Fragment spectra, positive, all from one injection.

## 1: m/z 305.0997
(137.060 9) C8H9O2+ (C6H9NaO4 lost)
(161.097 6) C11H13O+ (C3H5NaO5 lost)
(187.111 7) C13H15O+ (CH3NaO5 lost)
(189.091 7) C12H13O2+ (C2H5NaO4 lost)
(199.111 7)
(203.107 9) C13H15O2+ (CH3NaO4 lost)
(217.122 8)
(227.106 7)
(227.143 7)
(231.136 7)
(241.123 9)
(245.115 10)
(245.152 9)
(247.133 13)
(259.131 9)
(259.169 7)
(287.164 12)
(305.100 100) precursor
-> Ion formula probably C14H18NaO6+. This scan alone may not settle the call. (p = 0.86). tR 9.5 min.

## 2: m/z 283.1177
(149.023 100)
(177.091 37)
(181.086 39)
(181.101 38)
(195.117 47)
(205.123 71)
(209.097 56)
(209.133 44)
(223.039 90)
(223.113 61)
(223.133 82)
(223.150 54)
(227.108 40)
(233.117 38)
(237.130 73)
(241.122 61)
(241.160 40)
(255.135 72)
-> Ion formula probably C14H19O6+. This scan alone may not settle the call. tR 9.4 min.

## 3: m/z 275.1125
(57.033 15) C3H5O+
(61.028 2)
(99.044 3)
(117.055 16) C5H9O3+ (C7H10O4 lost)
(136.076 2)
(159.065 100) C7H11O4+ (C5H8O3 lost)
(160.068 2)
(173.096 2)
(187.112 2)
(201.091 2)
(201.128 2)
(215.070 1)
(215.106 3)
(215.143 2)
(229.122 3)
(247.147 4)
(257.115 2)
(257.154 2)
-> Ion formula probably C12H19O7+. (p = 0.57). tR 9.4 min.
Possible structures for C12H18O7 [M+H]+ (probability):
  2,3-diacetyloxypropyl 4-oxopentanoate, CC(=O)CCC(=O)OCC(COC(C)=O)OC(C)=O: 9%
  CC(=O)CCC(=O)OC(COC(C)=O)COC(C)=O (in silico): 8%
  not listed: 83%

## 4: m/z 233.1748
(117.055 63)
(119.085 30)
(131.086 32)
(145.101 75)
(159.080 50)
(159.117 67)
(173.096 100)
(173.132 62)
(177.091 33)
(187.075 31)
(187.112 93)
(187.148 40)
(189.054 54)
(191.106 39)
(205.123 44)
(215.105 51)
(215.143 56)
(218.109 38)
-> Ion formula probably C12H25O4+. The call may need more than this one scan. tR 9.6 min.

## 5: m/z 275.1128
(57.033 16) C3H5O+
(61.028 2)
(99.044 2)
(117.055 18) C5H9O3+ (C7H10O4 lost)
(159.065 100) C7H11O4+ (C5H8O3 lost)
(160.068 2)
(173.097 1)
(187.112 1)
(201.091 1)
(201.128 1)
(215.070 1)
(215.106 2)
(215.143 1)
(229.123 2)
(247.147 3)
(257.120 1)
(257.153 1)
-> Ion formula probably C12H19O7+. (p = 0.57). tR 9.6 min.
Possible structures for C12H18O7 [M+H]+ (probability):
  2,3-diacetyloxypropyl 4-oxopentanoate, CC(=O)CCC(=O)OCC(COC(C)=O)OC(C)=O: 9%
  CC(=O)CCC(=O)OC(COC(C)=O)COC(C)=O (in silico): 8%
  not listed: 83%

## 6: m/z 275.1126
(57.033 14) C3H5O+
(61.028 3)
(99.044 2)
(117.055 16) C5H9O3+ (C7H10O4 lost)
(159.065 100) C7H11O4+ (C5H8O3 lost)
(160.069 2)
(173.096 2)
(187.112 2)
(201.090 2)
(201.127 2)
(215.069 2)
(215.105 2)
(215.143 2)
(229.122 3)
(229.158 1)
(247.149 2)
(257.113 1)
(257.153 1)
-> Ion formula probably C12H19O7+. (p = 0.57). tR 9.4 min.
Possible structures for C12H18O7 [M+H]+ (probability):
  2,3-diacetyloxypropyl 4-oxopentanoate, CC(=O)CCC(=O)OCC(COC(C)=O)OC(C)=O: 9%
  CC(=O)CCC(=O)OC(COC(C)=O)COC(C)=O (in silico): 8%
  not listed: 83%

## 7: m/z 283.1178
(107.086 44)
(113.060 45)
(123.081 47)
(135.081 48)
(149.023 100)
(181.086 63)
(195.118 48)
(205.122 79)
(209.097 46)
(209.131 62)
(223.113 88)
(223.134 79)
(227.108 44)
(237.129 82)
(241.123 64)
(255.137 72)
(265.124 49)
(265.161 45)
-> Ion formula probably C14H19O6+. This scan alone may not settle the call. tR 9.5 min.

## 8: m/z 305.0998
(135.081 5) C9H11O+ (C5H7NaO5 lost)
(137.060 8) C8H9O2+ (C6H9NaO4 lost)
(161.096 5) C11H13O+ (C3H5NaO5 lost)
(185.097 6) C13H13O+ (CH5NaO5 lost)
(187.112 6) C13H15O+ (CH3NaO5 lost)
(199.111 6)
(203.107 8) C13H15O2+ (CH3NaO4 lost)
(217.121 7)
(227.106 5)
(241.123 5)
(245.115 6)
(245.153 7)
(247.133 14)
(259.131 8)
(259.168 5)
(287.127 6)
(287.164 8)
(305.101 100) precursor
-> Ion formula probably C14H18NaO6+. This scan alone may not settle the call. (p = 0.86). tR 9.5 min.

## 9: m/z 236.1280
(88.112 15) C5H14N+ (C8H4O3 lost)
(140.062 6)
(148.039 48) C8H6NO2+ (C5H12O lost)
(149.023 100) C8H5O3+ (C5H13N lost)
(168.057 13) C12H8O+•
(176.107 9) C11H14NO+ (C2H4O2 lost)
(191.081 4)
(192.057 28)
(211.054 8)
(212.062 6)
(215.048 4)
(216.057 30)
(216.991 4)
(218.118 92) C13H16NO2+ (H2O lost)
(220.052 21)
(221.094 7)
(224.062 31)
(236.125 40)
-> Likely formula C13H17NO3 ([M+H]+, ion C13H18NO3+). Likely class: Benzene and substituted derivatives. This scan alone may not settle the call. (p = 0.92). tR 9.3 min.

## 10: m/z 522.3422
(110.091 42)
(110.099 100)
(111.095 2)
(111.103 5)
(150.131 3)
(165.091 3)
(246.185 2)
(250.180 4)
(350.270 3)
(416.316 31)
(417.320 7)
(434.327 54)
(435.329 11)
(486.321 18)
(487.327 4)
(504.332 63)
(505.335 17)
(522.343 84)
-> Ion formula probably C29H48NO7+. tR 9.7 min.

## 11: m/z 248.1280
(55.054 2)
(83.085 18) C6H11+ (C8H7NO3 lost)
(100.112 14) C6H14N+ (C8H4O3 lost)
(114.091 15) C6H12NO+ (C8H6O2 lost)
(130.029 3)
(148.039 100) C8H6NO2+ (C6H12O lost)
(149.023 79) C8H5O3+ (C6H13N lost)
(167.034 2)
(170.118 1)
(172.157 2)
(188.107 1)
(196.170 2)
(213.197 3)
(227.175 2)
(230.118 16) C14H16NO2+ (H2O lost)
(230.222 3)
(233.097 2)
(248.125 6) precursor
-> [M+H]+ of C14H17NO3, probably 2-(cyclohexylcarbamoyl)benzoic acid, O=C(O)c1ccccc1C(=O)NC1CCCCC1. (p = 0.76). tR 9.3 min.
Possible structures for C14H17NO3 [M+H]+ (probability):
  2-(cyclohexylcarbamoyl)benzoic acid, O=C(O)c1ccccc1C(=O)NC1CCCCC1: 76%
  not listed: 24%

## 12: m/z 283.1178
(123.080 54) C8H11O+ (C6H8O5 lost)
(149.024 100) C8H5O3+ (C6H14O3 lost)
(163.112 42) C11H15O+ (C3H4O5 lost)
(179.105 43)
(181.086 53) C10H13O3+ (C4H6O3 lost)
(181.101 36)
(193.050 37) C10H9O4+ (C4H10O2 lost)
(195.117 50)
(205.085 51) C12H13O3+ (C2H6O3 lost)
(205.123 43) C13H17O2+ (CH2O4 lost)
(209.097 38)
(209.134 37)
(223.113 59)
(223.134 87)
(223.150 45)
(237.131 49)
(241.122 55)
(255.135 56)
-> Ion formula probably C14H19O6+. (p = 0.61). tR 9.5 min.

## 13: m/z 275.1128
(57.033 14) C3H5O+
(61.028 3)
(99.044 2)
(113.060 1)
(117.055 19) C5H9O3+ (C7H10O4 lost)
(159.065 100) C7H11O4+ (C5H8O3 lost)
(160.069 2)
(173.096 1)
(187.112 2)
(201.092 1)
(201.127 1)
(215.070 1)
(215.107 2)
(215.143 1)
(229.122 2)
(247.148 2)
(257.116 1)
(257.153 1)
-> Ion formula probably C12H19O7+. (p = 0.57). tR 9.5 min.
Possible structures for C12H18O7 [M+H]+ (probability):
  2,3-diacetyloxypropyl 4-oxopentanoate, CC(=O)CCC(=O)OCC(COC(C)=O)OC(C)=O: 9%
  CC(=O)CCC(=O)OC(COC(C)=O)COC(C)=O (in silico): 8%
  not listed: 83%

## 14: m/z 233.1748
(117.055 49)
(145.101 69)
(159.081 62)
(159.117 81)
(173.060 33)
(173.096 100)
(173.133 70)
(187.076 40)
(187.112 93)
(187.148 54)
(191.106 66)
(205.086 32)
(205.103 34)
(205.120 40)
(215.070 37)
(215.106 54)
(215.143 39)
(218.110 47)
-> Low-mass fragments fit 117.055 C5H9O3+. tR 9.4 min.

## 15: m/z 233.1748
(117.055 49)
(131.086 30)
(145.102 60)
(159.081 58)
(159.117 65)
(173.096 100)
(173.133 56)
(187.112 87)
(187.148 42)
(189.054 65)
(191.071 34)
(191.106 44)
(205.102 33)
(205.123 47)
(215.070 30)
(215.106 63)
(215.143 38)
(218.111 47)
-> Low-mass fragments fit 117.055 C5H9O3+. tR 9.6 min.

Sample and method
Source given for the study: environmental samples
Instrument: Q Exactive
Preparation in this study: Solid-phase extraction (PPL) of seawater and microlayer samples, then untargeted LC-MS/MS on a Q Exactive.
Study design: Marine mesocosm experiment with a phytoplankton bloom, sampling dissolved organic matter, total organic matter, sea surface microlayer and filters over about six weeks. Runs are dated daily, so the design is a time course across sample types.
Run details: extract: solid-phase extraction (PPL); setting: seaspray mesocosm; material: total organic matter
Data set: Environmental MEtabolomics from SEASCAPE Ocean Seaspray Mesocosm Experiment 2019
